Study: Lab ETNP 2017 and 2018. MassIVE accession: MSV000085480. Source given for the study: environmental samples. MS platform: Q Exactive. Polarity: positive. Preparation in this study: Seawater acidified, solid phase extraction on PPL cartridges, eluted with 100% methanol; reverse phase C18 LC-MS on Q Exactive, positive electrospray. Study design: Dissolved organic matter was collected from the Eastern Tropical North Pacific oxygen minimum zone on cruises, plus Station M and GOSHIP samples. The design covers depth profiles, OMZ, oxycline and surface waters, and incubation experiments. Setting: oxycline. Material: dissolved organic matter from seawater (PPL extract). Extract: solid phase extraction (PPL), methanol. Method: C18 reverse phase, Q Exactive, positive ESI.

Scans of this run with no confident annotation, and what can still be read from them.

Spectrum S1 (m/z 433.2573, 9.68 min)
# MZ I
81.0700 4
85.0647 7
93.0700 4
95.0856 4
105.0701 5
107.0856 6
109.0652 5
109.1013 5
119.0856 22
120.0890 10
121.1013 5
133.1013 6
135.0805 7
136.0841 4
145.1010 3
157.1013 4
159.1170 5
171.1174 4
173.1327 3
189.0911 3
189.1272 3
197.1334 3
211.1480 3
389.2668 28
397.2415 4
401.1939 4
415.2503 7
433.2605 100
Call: Mass differences fit CO2 to 389.2668. Small ions: 173.1327 C13H17+, 171.1174 C13H15+, 159.1170 C12H15+, 157.1013 C12H13+, 145.1010 C11H13+, 135.0805 C9H11O+, 133.1013 C10H13+, 121.1013 C9H13+, 119.0856 C9H11+, 109.1013 C8H13+, 109.0652 C7H9O+, 107.0856 C8H11+, 105.0701 C8H9+, 95.0856 C7H11+, 93.0700 C7H9+, 85.0647 C5H9O+, 81.0700 C6H9+. Formula: undetermined. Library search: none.

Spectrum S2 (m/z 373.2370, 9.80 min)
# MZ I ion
81.0701 51 C6H9+
93.0699 72 C7H9+
95.0857 67 C7H11+
105.0700 43 C8H9+
107.0855 79 C8H11+
109.1012 46 C8H13+
119.0855 80 C9H11+
121.1013 95 C9H13+
123.0805 56 C8H11O+
133.1013 79 C10H13+
145.1012 48 C11H13+
147.1171 42 C11H15+
157.1012 44 C12H13+
159.1172 64 C12H15+
161.1325 42 C12H17+
163.1115 49 C11H15O+
171.1168 41 C13H15+
173.1329 40 C13H17+
175.1119 47 C12H15O+
211.1483 41 C16H19+
309.1850 45 C21H25O2+ (C2H8O2 lost)
309.2224 51 C22H29O+ (CH2O2 + H2O lost)
327.1948 62 C21H27O3+ (C2H6O lost)
327.2317 100 C22H31O2+ (CH2O2 lost)
337.2166 52 C23H29O2+ (2 H2O lost)
355.1908 100
355.2280 99 C23H31O3+ (H2O lost)
373.2374 83 C23H33O4+ (precursor)
Call: The ion is C23H33O4+. Confidence 1.00.

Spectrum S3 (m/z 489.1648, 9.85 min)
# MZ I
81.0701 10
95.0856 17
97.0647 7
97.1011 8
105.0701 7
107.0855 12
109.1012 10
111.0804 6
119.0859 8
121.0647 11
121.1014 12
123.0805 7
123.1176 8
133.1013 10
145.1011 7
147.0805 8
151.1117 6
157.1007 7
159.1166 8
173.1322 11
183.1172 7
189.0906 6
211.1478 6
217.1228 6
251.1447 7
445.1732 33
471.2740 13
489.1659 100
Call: Small ions: 173.1322 C13H17+, 159.1166 C12H15+, 157.1007 C12H13+, 151.1117 C10H15O+, 145.1011 C11H13+, 133.1013 C10H13+, 123.0805 C8H11O+, 121.1014 C9H13+, 121.0647 C8H9O+, 119.0859 C9H11+, 111.0804 C7H11O+, 109.1012 C8H13+, 107.0855 C8H11+, 105.0701 C8H9+, 97.1011 C7H13+, 97.0647 C6H9O+, 95.0856 C7H11+, 81.0701 C6H9+. Formula: undetermined. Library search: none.

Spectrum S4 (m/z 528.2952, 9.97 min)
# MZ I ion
109.1014 4 C8H13+
119.0856 2
149.0963 2
173.1325 4 C13H17+
201.1275 96 C14H17O+
225.1638 3
237.1639 3
247.1337 6 C15H19O3+
265.1574 3
317.1917 2
345.2586 3
373.2529 26 C27H33O+
391.2639 4
401.2471 6 C28H33O2+
419.2584 100 C28H35O3+
437.2697 10 C28H37O4+ (C2H5NO3 lost)
447.2537 15 C29H35O4+ (CH7NO3 lost)
465.2635 18 C29H37O5+ (CH5NO2 lost)
493.2616 6
528.3029 3
Call: Ion formula probably C30H42NO7+. Confidence 0.84.

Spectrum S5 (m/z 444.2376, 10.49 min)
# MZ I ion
81.0697 10 C6H9+
83.0855 7 C6H11+
95.0854 16 C7H11+
97.1014 6 C7H13+
101.0962 7 C6H13O+
107.0852 8 C8H11+
109.1015 12 C8H13+
121.1011 7 C9H13+
123.1168 12 C9H15+
135.1171 11 C10H15+
149.1328 9 C11H17+
191.1796 19 C14H23+
199.0733 19
208.0242 15 C9H6NO5+
222.0399 78 C10H8NO5+
240.0504 6 C10H10NO6+
255.0853 6 C12H15O6+
299.1614 17
302.0994 5
315.1762 6
325.3307 11
344.1486 14 C19H22NO5+
348.1954 9 C23H26NO2+ (C2H8O4 lost)
366.2064 14 C23H28NO3+ (C2H6O3 lost)
399.2502 13
408.2174 6 C25H30NO4+ (2 H2O lost)
426.2274 100 C25H32NO5+ (H2O lost)
430.1031 6
Call: Ion C25H34NO6+, likely [M+H]+ of C25H33NO6; structure open. Confidence 0.74.

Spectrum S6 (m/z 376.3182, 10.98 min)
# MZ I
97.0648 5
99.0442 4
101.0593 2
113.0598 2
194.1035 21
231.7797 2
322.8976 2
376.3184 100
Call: Small ions: 113.0598 C6H9O2+, 101.0593 C5H9O2+, 99.0442 C5H7O2+, 97.0648 C6H9O+. Formula: undetermined. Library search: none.

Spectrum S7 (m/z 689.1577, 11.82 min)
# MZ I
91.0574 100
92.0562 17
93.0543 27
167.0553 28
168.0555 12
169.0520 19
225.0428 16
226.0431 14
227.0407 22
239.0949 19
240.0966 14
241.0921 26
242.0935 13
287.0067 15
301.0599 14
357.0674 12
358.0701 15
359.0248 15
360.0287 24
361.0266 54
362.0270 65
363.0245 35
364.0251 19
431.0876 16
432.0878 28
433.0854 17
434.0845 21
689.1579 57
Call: Small ions: 168.0555 C10H6N3+, 93.0543 C3H9O3+. Formula: undetermined. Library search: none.
